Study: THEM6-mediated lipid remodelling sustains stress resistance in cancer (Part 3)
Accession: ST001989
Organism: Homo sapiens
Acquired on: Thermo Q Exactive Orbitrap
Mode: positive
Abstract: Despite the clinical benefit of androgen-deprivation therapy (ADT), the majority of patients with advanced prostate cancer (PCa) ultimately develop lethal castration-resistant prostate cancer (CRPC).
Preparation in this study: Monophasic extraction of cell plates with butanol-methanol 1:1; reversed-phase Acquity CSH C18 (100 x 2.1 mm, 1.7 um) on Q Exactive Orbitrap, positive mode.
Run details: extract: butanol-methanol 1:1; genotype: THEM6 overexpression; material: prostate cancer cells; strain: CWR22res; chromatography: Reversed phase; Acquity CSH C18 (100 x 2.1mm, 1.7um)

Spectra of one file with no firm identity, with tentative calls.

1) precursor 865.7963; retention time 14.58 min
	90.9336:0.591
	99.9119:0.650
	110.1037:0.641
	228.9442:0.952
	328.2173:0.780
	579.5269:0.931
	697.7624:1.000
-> Ion formula probably C53H105N2O6+. This ion alone may not settle the call.

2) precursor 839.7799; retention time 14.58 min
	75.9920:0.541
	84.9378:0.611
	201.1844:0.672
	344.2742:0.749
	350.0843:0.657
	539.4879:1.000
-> Ion formula probably C51H103N2O6+. This ion alone may not settle the call.

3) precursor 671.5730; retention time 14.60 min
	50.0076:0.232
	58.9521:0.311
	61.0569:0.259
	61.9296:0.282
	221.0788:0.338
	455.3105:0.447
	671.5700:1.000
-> Composition C45H76NaO2+; not identified further. This ion alone may not settle the call. Some main peaks are unassigned, so the spectrum may be mixed.

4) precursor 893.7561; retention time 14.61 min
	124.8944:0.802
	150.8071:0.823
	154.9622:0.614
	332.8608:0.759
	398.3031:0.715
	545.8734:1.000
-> Composition C56H102NaO6+; not identified further. This ion alone may not settle the call. Some main peaks are unassigned, so the spectrum may be mixed.

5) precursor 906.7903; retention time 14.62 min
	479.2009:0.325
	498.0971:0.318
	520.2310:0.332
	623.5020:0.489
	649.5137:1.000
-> Ion formula probably C59H104NO5+.

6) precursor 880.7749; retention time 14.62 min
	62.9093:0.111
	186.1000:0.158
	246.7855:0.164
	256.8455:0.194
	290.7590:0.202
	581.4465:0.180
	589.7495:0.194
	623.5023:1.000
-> Ion formula probably C57H102NO5+.

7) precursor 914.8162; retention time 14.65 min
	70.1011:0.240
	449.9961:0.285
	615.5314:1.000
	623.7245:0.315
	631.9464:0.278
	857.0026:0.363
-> Likely formula C58H104O6 ([M+NH4]+, ion C58H108NO6+).

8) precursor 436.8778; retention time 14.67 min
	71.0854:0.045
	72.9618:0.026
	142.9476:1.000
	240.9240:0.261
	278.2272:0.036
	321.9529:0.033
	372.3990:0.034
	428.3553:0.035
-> Probably not a sample metabolite as such: salt cluster ion, C4H11O12P2Na2K2+.
